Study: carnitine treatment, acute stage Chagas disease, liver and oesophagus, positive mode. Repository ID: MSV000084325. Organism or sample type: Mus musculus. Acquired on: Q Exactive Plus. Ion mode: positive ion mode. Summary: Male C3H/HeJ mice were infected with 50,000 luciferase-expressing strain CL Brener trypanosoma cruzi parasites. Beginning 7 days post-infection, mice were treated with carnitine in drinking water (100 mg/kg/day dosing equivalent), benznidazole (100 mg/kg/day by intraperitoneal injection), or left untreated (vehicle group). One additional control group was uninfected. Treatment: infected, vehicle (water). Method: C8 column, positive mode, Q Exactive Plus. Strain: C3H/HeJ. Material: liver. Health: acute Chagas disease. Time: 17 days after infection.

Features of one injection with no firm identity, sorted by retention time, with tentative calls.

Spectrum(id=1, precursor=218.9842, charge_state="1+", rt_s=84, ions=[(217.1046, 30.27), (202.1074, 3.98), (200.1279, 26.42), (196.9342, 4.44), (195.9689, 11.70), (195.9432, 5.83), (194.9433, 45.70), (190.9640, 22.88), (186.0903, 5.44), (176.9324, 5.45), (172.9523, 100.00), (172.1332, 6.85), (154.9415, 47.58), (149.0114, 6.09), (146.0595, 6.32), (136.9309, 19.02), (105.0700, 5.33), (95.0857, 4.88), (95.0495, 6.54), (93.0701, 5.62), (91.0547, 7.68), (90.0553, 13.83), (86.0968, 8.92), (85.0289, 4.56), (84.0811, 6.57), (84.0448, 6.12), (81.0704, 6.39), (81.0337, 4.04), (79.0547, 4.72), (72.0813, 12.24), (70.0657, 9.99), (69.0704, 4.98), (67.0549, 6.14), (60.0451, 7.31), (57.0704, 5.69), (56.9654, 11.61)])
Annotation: Likely inorganic or metal-containing ion. A better scan would help confirm this.

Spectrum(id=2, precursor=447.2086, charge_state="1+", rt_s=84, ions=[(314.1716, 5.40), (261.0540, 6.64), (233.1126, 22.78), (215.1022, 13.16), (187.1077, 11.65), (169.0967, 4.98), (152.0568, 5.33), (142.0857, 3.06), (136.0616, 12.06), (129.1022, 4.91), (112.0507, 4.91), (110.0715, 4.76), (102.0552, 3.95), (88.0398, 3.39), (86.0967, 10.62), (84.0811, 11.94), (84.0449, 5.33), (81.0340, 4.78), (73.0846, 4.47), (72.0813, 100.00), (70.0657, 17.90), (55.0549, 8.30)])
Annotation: Likely formula C18H30N4O9 ([M+H]+, ion C18H31N4O9+). Likely class: Polypeptides. A better scan would help confirm this.
Annotated peaks: 55.0549 = C4H7+; 70.0657 = C4H8N+; 72.0813 = C4H10N+; 81.0340 = C5H5O+; 84.0449 = C4H6NO+; 84.0811 = C5H10N+; 86.0967 = C5H12N+; 110.0715 = C5H8N3+; 112.0507 = C4H6N3O+; 129.1022 = C6H13N2O+; 136.0616 = C4H10NO4+; 169.0967 = C8H13N2O2+; 187.1077 = C8H15N2O3+; 215.1022 = C9H15N2O4+; 233.1126 = C9H17N2O5+; 314.1716 = C14H24N3O5+

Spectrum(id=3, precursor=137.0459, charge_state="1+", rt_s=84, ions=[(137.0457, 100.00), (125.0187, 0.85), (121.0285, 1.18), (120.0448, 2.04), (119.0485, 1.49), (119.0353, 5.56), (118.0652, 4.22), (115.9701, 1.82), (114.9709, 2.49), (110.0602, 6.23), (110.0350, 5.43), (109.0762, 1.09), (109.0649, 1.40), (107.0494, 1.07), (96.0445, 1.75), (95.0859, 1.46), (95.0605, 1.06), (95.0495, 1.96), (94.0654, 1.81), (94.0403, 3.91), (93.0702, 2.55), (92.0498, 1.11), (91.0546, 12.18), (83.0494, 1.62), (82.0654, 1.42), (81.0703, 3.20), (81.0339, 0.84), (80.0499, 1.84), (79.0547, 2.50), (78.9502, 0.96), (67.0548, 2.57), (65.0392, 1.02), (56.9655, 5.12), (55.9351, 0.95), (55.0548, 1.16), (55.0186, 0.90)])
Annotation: Likely formula C5H4N4O ([M+H]+, ion C5H5N4O+).

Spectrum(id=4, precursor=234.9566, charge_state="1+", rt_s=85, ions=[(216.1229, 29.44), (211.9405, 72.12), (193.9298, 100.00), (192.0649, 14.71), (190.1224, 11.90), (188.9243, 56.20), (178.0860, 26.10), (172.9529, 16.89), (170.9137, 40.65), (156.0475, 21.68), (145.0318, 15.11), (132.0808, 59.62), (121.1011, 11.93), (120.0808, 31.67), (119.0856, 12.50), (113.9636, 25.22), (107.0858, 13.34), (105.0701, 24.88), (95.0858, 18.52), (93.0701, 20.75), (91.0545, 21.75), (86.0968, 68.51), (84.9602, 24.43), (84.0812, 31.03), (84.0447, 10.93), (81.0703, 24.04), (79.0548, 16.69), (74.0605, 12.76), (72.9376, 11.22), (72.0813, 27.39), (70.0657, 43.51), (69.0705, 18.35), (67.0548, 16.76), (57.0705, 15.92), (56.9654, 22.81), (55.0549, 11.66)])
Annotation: Probably not a sample metabolite as such: iron adduct ion, FeC5H8N2O3Cl+. A better scan would help confirm this.

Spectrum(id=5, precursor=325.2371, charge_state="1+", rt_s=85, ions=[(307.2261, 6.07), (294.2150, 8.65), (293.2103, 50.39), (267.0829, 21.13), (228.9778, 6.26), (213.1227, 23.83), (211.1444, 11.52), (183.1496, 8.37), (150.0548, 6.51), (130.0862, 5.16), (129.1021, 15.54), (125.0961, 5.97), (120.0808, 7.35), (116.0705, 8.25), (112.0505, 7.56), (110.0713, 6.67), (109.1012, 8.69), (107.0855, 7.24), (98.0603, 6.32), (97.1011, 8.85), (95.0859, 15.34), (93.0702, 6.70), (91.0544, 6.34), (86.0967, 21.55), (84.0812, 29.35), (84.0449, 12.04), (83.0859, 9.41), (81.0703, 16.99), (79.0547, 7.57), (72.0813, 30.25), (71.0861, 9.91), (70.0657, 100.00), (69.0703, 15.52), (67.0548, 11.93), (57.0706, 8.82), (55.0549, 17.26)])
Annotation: Fragments with one fitting formula: 120.0808 C8H10N+, 116.0705 C5H10NO2+, 112.0505 C4H6N3O+, 110.0713 C5H8N3+, 109.1012 C8H13+, 107.0855 C8H11+, 98.0603 C5H8NO+, 97.1011 C7H13+, 95.0859 C7H11+, 93.0702 C7H9+, 91.0544 C7H7+, 86.0967 C5H12N+, 84.0812 C5H10N+, 84.0449 C4H6NO+, 83.0859 C6H11+, 81.0703 C6H9+, 79.0547 C6H7+, 72.0813 C4H10N+, 71.0861 C5H11+, 70.0657 C4H8N+, 69.0703 C5H9+, 67.0548 C5H7+, 57.0706 C4H9+, 55.0549 C4H7+.

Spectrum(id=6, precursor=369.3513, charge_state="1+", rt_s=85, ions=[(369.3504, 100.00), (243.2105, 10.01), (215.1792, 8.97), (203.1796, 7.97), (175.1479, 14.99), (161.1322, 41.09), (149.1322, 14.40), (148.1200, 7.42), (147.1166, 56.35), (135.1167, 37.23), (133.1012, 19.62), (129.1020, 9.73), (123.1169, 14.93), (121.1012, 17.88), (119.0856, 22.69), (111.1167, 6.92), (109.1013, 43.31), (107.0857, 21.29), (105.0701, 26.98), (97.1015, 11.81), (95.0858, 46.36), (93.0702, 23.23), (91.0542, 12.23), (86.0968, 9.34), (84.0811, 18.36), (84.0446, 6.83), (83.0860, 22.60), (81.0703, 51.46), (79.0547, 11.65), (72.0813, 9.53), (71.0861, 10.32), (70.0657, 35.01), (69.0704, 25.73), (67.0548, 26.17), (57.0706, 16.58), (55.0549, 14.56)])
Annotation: Fragments with one fitting formula: 161.1322 C12H17+, 149.1322 C11H17+, 147.1166 C11H15+, 135.1167 C10H15+, 133.1012 C10H13+, 123.1169 C9H15+, 121.1012 C9H13+, 119.0856 C9H11+, 111.1167 C8H15+, 109.1013 C8H13+, 107.0857 C8H11+, 105.0701 C8H9+, 97.1015 C7H13+, 95.0858 C7H11+, 93.0702 C7H9+, 91.0542 C7H7+, 86.0968 C5H12N+, 84.0811 C5H10N+, 84.0446 C4H6NO+, 83.0860 C6H11+, 81.0703 C6H9+, 79.0547 C6H7+, 72.0813 C4H10N+, 71.0861 C5H11+, 70.0657 C4H8N+, 69.0704 C5H9+, 67.0548 C5H7+, 57.0706 C4H9+, 55.0549 C4H7+.

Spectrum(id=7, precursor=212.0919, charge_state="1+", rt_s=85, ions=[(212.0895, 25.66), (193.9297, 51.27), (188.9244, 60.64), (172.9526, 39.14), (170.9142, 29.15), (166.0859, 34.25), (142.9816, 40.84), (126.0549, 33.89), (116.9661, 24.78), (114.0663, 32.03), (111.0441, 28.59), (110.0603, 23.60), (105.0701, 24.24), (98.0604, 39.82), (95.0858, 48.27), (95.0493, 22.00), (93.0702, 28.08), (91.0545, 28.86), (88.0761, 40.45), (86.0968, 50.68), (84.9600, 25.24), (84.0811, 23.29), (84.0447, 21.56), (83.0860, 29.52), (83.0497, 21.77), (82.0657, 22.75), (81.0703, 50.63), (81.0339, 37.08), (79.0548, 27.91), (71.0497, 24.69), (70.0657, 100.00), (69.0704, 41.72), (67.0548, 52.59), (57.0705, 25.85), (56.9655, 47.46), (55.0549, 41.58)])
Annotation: Best ion formula, uncertain: C10H14NO4+. A better scan would help confirm this.
Annotated peaks: 55.0549 = C4H7+; 57.0705 = C4H9+; 67.0548 = C5H7+; 69.0704 = C5H9+; 70.0657 = C4H8N+; 71.0497 = C4H7O+; 79.0548 = C6H7+; 81.0339 = C5H5O+; 81.0703 = C6H9+; 82.0657 = C5H8N+; 83.0497 = C5H7O+; 83.0860 = C6H11+; 84.0447 = C4H6NO+; 84.0811 = C5H10N+; 88.0761 = C4H10NO+; 91.0545 = C7H7+; 93.0702 = C7H9+; 95.0493 = C6H7O+; 95.0858 = C7H11+; 98.0604 = C5H8NO+; 105.0701 = C8H9+; 110.0603 = C6H8NO+; 111.0441 = C6H7O2+; 126.0549 = C6H8NO2+ loss of C4H6O2; 166.0859 = C9H12NO2+ loss of CH2O2

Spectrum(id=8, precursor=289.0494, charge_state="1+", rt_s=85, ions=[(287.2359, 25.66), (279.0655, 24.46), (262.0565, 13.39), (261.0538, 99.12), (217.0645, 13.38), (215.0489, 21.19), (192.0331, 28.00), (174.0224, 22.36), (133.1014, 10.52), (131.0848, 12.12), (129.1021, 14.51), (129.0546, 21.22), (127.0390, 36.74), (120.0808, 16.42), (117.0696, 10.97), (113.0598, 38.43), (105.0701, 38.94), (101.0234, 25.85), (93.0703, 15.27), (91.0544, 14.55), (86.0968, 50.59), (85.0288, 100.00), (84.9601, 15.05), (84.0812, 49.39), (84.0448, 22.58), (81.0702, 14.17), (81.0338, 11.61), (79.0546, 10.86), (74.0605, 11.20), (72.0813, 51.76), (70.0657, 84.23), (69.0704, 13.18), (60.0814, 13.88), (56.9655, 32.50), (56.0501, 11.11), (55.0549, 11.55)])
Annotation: Losses from the precursor: C2H2O3 to 215.0489. Fragments with one fitting formula: 133.1014 C10H13+, 120.0808 C8H10N+, 105.0701 C8H9+, 101.0234 C4H5O3+, 93.0703 C7H9+, 91.0544 C7H7+, 86.0968 C5H12N+, 85.0288 C4H5O2+, 84.0812 C5H10N+, 84.0448 C4H6NO+, 81.0702 C6H9+, 81.0338 C5H5O+, 79.0546 C6H7+, 74.0605 C3H8NO+, 72.0813 C4H10N+, 70.0657 C4H8N+, 69.0704 C5H9+, 60.0814 C3H10N+, 56.0501 C3H6N+, 55.0549 C4H7+. Formula candidates: C10H13N2O6S+ (87% of fragment height).

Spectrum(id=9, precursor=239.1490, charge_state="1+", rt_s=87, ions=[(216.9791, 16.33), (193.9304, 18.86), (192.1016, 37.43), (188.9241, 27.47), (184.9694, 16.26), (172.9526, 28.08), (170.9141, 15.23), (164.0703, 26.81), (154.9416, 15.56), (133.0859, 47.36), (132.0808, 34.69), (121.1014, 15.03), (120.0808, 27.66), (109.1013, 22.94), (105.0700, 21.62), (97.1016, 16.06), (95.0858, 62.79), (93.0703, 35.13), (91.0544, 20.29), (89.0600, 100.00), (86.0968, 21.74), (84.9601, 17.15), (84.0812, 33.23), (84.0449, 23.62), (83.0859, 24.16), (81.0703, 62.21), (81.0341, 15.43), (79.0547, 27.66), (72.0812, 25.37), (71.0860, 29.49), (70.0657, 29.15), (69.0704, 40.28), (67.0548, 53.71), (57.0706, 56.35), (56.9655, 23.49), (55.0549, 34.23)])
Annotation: Fragments with one fitting formula: 132.0808 C9H10N+, 120.0808 C8H10N+, 89.0600 C4H9O2+, 86.0968 C5H12N+, 84.0812 C5H10N+, 84.0449 C4H6NO+, 81.0341 C5H5O+, 72.0812 C4H10N+, 71.0860 C5H11+, 70.0657 C4H8N+, 67.0548 C5H7+, 57.0706 C4H9+, 55.0549 C4H7+.

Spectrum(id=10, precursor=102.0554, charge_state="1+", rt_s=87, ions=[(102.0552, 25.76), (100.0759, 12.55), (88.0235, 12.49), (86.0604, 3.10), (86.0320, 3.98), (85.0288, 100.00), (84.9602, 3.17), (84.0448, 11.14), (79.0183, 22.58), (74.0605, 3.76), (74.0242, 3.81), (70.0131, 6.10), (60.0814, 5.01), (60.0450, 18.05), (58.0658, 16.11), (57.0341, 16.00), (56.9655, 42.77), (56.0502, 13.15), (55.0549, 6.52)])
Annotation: Likely formula C4H7NO2 ([M+H]+, ion C4H8NO2+).
Candidates for C4H7NO2 [M+H]+, with the chance of each: Acetoacetamide, CC(=O)CC(N)=O (24%); other (76%)
Annotated peaks: 56.0502 = C3H6N+ loss of CH2O2; 57.0341 = C3H5O+ loss of CH3NO; 58.0658 = C3H8N+ loss of CO2; 60.0450 = C2H6NO+ loss of C2H2O; 84.0448 = C4H6NO+ loss of H2O; 85.0288 = C4H5O2+ loss of NH3; 102.0552 = precursor

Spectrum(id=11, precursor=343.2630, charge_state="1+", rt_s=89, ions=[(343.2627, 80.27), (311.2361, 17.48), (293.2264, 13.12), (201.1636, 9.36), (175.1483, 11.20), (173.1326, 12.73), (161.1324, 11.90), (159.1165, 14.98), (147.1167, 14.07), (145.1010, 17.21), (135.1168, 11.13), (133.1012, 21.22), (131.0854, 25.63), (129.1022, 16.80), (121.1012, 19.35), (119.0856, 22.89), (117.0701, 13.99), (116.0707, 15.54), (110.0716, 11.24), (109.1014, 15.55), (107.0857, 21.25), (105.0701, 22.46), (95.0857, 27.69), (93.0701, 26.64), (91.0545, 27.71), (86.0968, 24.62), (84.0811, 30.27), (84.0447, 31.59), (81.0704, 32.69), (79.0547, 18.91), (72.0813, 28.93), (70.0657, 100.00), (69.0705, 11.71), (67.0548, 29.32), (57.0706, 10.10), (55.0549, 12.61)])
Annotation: Fragments with one fitting formula: 173.1326 C13H17+, 161.1324 C12H17+, 159.1165 C12H15+, 147.1167 C11H15+, 145.1010 C11H13+, 135.1168 C10H15+, 133.1012 C10H13+, 131.0854 C10H11+, 121.1012 C9H13+, 119.0856 C9H11+, 117.0701 C9H9+, 116.0707 C5H10NO2+, 109.1014 C8H13+, 107.0857 C8H11+, 105.0701 C8H9+, 95.0857 C7H11+, 93.0701 C7H9+, 91.0545 C7H7+, 86.0968 C5H12N+, 84.0811 C5H10N+, 84.0447 C4H6NO+, 81.0704 C6H9+, 79.0547 C6H7+, 72.0813 C4H10N+, 70.0657 C4H8N+, 69.0705 C5H9+, 67.0548 C5H7+, 57.0706 C4H9+, 55.0549 C4H7+.

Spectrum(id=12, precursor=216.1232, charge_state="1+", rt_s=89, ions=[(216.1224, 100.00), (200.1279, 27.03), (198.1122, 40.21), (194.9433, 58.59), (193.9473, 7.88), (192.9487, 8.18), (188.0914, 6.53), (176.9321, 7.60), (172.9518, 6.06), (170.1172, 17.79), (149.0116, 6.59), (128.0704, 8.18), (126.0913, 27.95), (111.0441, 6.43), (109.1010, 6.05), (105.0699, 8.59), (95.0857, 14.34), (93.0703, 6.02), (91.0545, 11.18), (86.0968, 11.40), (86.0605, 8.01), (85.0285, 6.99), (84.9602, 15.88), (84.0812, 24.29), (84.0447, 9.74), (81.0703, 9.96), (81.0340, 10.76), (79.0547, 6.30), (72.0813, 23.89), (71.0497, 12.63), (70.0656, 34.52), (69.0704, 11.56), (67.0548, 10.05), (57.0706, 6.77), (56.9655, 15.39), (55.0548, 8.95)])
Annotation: Best ion formula, uncertain: C10H18NO4+.
Annotated peaks: 55.0548 = C4H7+; 57.0706 = C4H9+; 67.0548 = C5H7+; 69.0704 = C5H9+; 70.0656 = C4H8N+; 71.0497 = C4H7O+; 72.0813 = C4H10N+; 79.0547 = C6H7+; 81.0340 = C5H5O+; 81.0703 = C6H9+; 84.0447 = C4H6NO+; 84.0812 = C5H10N+; 85.0285 = C4H5O2+; 86.0605 = C4H8NO+; 86.0968 = C5H12N+; 91.0545 = C7H7+; 93.0703 = C7H9+; 95.0857 = C7H11+; 105.0699 = C8H9+; 109.1010 = C8H13+; 111.0441 = C6H7O2+; 126.0913 = C7H12NO+ loss of C3H6O3; 128.0704 = C6H10NO2+ loss of C4H8O2; 170.1172 = C9H16NO2+ loss of CH2O2; 188.0914 = C8H14NO4+ loss of C2H4; 198.1122 = C10H16NO3+ loss of H2O; 216.1224 = precursor

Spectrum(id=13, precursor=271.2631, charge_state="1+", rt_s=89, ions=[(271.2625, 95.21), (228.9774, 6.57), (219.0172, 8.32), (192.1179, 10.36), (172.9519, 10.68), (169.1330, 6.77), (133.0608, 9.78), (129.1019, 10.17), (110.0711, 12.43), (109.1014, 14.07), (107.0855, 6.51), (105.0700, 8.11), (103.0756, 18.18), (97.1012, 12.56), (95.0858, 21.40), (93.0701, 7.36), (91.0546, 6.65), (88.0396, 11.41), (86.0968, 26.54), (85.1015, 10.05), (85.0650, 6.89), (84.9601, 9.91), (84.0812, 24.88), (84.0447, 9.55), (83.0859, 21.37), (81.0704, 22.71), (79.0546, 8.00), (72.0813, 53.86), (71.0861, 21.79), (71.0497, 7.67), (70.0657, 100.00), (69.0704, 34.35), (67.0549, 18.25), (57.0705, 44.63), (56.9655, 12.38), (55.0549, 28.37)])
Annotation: Fragments with one fitting formula: 103.0756 C5H11O2+, 97.1012 C7H13+, 85.1015 C6H13+, 85.0650 C5H9O+, 83.0859 C6H11+, 71.0861 C5H11+, 71.0497 C4H7O+, 70.0657 C4H8N+, 69.0704 C5H9+, 67.0549 C5H7+, 57.0705 C4H9+, 55.0549 C4H7+.

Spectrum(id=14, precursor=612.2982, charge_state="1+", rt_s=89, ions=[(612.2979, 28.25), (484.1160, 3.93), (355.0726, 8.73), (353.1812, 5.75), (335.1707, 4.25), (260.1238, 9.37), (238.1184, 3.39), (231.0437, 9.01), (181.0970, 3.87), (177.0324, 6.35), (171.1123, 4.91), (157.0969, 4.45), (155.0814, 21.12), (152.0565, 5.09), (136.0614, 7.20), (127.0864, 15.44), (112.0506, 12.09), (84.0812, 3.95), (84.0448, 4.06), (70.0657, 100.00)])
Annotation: Best ion formula, uncertain: C26H42N7O10+. Likely class: Polypeptides.
Annotated peaks: 70.0657 = C4H8N+; 84.0448 = C4H6NO+; 112.0506 = C4H6N3O+; 127.0864 = C6H11N2O+; 155.0814 = C7H11N2O2+; 157.0969 = C7H13N2O2+; 171.1123 = C8H15N2O2+; 260.1238 = C10H18N3O5+; 612.2979 = precursor

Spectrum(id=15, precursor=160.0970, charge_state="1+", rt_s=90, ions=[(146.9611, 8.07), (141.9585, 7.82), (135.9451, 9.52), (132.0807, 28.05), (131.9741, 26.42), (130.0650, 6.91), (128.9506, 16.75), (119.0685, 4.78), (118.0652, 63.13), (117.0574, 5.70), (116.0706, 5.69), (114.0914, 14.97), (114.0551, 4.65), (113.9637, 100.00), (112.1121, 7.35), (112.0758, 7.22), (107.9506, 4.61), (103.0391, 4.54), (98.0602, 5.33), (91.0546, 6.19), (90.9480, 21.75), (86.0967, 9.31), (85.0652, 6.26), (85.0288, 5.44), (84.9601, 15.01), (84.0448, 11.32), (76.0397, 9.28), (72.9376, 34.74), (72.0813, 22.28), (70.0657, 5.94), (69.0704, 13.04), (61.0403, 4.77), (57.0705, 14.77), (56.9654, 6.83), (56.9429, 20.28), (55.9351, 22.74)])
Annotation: Likely formula C7H13NO3 ([M+H]+, ion C7H14NO3+). Much of the strong signal is not assigned to this ion.
